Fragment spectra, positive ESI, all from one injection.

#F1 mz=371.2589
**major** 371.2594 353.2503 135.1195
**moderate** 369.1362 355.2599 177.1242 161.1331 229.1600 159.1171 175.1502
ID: Precursor loses H2O to 353.2503. Ion formula probably C24H35O3+. Retention time: 266 s.

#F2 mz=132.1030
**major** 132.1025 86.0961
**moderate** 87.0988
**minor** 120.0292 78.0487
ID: Ion C6H14NO2+, likely [M+H]+ of C6H13NO2; structure open. A better scan would help confirm this. Retention time: 271 s.
Candidates for C6H13NO2 [M+H]+, with the chance of each: Leucine, CC(C)CC(N)C(=O)O (25%); not listed (75%)

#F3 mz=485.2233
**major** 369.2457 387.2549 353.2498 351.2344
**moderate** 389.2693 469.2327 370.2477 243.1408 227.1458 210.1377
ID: Ion formula C24H37O8S+; adduct and structure open. Class: Steroids and steroid derivatives. A better scan would help confirm this. Retention time: 271 s.

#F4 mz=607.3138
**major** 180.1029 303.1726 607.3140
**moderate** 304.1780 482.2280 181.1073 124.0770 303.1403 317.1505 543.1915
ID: Fragments: 303.1403 C21H19O2+, 180.1029 C10H14NO2+, 124.0770 C7H10NO+. Ion C33H43N4O7+, likely [M+H]+ of C33H42N4O7; structure open. Retention time: 271 s.

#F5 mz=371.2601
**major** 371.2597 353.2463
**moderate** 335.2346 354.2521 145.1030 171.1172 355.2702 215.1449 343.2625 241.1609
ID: Precursor loses CO to 343.2625. Ion formula probably C24H35O3+. Retention time: 272 s.

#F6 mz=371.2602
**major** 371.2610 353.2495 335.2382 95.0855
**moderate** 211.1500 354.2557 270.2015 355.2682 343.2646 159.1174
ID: Precursor loses H2O to 353.2495, CO to 343.2646, 2 H2O to 335.2382. Ion formula probably C24H35O3+. Retention time: 273 s.

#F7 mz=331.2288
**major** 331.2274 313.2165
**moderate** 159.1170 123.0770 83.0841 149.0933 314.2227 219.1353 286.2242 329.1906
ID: Precursor loses H2O to 313.2165. Assigned ions: 313.2165 C21H29O2+, 159.1170 C12H15+, 83.0841 C6H11+. Ion formula probably C21H31O3+. Retention time: 274 s.

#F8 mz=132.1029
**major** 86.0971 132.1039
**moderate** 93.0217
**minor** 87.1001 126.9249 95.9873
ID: Precursor loses CH2O2 to 86.0971. By mass alone: 86.0971 C5H12N+. Ranked ion formulas (unconfirmed): C6H14NO2+, score 0.29. Retention time: 275 s.

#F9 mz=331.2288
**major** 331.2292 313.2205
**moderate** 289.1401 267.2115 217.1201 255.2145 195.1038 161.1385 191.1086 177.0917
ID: Precursor loses H2O to 313.2205, CH2O2 + H2O to 267.2115. Ion formula C21H31O3+; adduct and structure open. A better scan would help confirm this. Retention time: 275 s.

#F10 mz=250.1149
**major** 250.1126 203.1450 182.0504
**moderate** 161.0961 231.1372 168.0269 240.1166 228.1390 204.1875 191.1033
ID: Precursor loses C5H8 to 182.0504. Ion formula probably C11H16N5S+. A better scan would help confirm this. Retention time: 275 s.

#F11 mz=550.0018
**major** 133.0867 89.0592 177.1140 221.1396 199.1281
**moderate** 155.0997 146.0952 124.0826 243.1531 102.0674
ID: By mass alone: 89.0592 C4H9O2+. Retention time: 276 s.

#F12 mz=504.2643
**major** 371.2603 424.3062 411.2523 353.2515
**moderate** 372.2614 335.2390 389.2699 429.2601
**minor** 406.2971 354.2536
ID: Precursor loses SO3 to 424.3062. Ion formula probably C24H42NO8S+. A better scan would help confirm this. Retention time: 279 s.

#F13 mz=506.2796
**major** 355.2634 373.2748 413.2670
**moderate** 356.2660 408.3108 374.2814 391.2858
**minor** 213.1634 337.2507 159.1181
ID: Ion C24H44NO8S+, likely [M+NH4]+ of C24H40O8S; structure open. Class: Steroids and steroid derivatives. A better scan would help confirm this. Retention time: 287 s.

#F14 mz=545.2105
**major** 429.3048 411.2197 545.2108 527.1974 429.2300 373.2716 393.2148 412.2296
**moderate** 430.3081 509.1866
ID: Precursor loses H2O to 527.1974, 2 H2O to 509.1866. Retention time: 288 s.

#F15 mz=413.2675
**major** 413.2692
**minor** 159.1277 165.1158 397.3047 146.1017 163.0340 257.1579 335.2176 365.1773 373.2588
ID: Precursor loses C6H6 to 335.2176. Ion formula probably C24H38NaO4+. A better scan would help confirm this. Retention time: 289 s.

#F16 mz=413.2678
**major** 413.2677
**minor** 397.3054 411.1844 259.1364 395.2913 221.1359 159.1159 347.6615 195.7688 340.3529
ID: Ion formula probably C24H38NaO4+. A better scan would help confirm this. Retention time: 291 s.

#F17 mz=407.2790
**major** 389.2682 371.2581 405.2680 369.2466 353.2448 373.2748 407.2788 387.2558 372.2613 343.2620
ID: Precursor loses H2O to 389.2682, 2 H2O to 371.2581, 3 H2O to 353.2448, CH2O2 + H2O to 343.2620. Fragment formulas: 389.2682 C24H37O4+, 371.2581 C24H35O3+, 353.2448 C24H33O2+. Ion C24H39O5+, likely [M+H]+ of C24H38O5; structure open. Retention time: 293 s.

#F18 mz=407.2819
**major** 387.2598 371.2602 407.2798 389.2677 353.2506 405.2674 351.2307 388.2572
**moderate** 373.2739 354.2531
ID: Precursor loses 2 H2O to 371.2602, 3 H2O to 353.2506. Assigned ions: 389.2677 C24H37O4+, 371.2602 C24H35O3+, 353.2506 C24H33O2+. Ion formula probably C24H39O5+. Retention time: 294 s.

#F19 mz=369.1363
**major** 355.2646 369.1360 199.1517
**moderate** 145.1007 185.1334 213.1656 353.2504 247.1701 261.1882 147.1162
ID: Ion formula probably C16H26NaO6S+. This ion alone may not settle the call. Retention time: 296 s.

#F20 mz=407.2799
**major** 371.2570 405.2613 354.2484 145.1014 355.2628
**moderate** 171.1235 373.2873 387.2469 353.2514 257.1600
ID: Precursor loses 2 H2O to 371.2570. Ion formula probably C24H39O5+. Much of the strong signal is not assigned to this ion. Retention time: 296 s.

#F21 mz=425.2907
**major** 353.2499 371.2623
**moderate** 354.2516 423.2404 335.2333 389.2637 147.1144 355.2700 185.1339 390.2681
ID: Ion formula C24H41O6+; adduct and structure open. Retention time: 297 s.

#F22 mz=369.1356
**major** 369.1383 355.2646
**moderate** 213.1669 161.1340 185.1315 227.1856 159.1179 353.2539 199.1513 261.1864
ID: Ion C16H26NaO6S+, likely [M+Na]+ of C16H26O6S; structure open. This ion alone may not settle the call. Retention time: 298 s.

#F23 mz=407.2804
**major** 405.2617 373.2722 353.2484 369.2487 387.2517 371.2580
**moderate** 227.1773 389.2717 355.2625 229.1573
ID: Precursor loses H2O to 389.2717, 2 H2O to 371.2580, 3 H2O to 353.2484. Ion formula probably C24H39O5+. Retention time: 298 s.

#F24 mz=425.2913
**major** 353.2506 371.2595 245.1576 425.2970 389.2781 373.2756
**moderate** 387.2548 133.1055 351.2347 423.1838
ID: Precursor loses 3 H2O to 371.2595. Ion formula C24H41O6+; adduct and structure open. A better scan would help confirm this. Much of the strong signal is not assigned to this ion. Retention time: 299 s.

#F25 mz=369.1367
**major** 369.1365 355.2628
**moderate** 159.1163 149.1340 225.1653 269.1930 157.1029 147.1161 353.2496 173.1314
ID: Ion formula probably C16H26NaO6S+. This ion alone may not settle the call. Retention time: 299 s.

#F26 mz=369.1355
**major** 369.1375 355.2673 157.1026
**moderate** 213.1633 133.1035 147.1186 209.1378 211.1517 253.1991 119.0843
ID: Ion formula probably C16H26NaO6S+. This ion alone may not settle the call. Retention time: 300 s.

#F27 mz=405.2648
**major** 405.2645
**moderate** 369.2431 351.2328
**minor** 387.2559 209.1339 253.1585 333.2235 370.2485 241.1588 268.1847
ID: Precursor loses H2O to 387.2559, 2 H2O to 369.2431, 3 H2O to 351.2328. Fragment formulas: 387.2559 C24H35O4+, 369.2431 C24H33O3+, 351.2328 C24H31O2+. Ion C24H37O5+, likely [M+H]+ of C24H36O5; structure open. Retention time: 301 s.
Candidates for C24H36O5 [M+H]+, with the chance of each: 3alpha,12alpha-Dihydroxy-6-oxo-5beta-chol-7-en-24-oic Acid, CC(CCC(=O)O)C1CCC2C3=CC(=O)C4CC(O)CCC4(C)C3CC(O)C21C (7%); 7alpha,12alpha-dihydroxy-3-oxochol-4-en-24-oate, CC(CCC(=O)O)C1CCC2C3C(O)CC4=CC(=O)CCC4(C)C3CC(O)C12C (7%); not listed (86%)

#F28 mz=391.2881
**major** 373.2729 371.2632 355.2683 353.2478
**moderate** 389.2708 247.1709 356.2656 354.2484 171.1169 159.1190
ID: Precursor loses 2 H2O to 355.2683. Ion formula C24H39O4+; adduct and structure open. A better scan would help confirm this. Retention time: 302 s.

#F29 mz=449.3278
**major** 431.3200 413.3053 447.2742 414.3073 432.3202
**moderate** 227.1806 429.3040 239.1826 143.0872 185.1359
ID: Precursor loses H2O to 431.3200, 2 H2O to 413.3053. Ion formula probably C27H45O5+. Retention time: 302 s.

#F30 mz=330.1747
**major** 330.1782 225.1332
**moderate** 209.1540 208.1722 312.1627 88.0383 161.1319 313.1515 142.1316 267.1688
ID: Precursor loses H2O to 312.1627. By mass alone: 88.0383 C3H6NO2+. Retention time: 304 s.

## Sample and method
Sample origin: Mus musculus
MS platform: maXis
Method: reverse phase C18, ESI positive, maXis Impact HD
Treatment: high-fat diet
Health: NASH, obese, no b or t cells
Antibiotics: none
Time: 6 months
Strain: C57Bl/6
Extract: ethanol-water (9:1)
Material: feces
Study: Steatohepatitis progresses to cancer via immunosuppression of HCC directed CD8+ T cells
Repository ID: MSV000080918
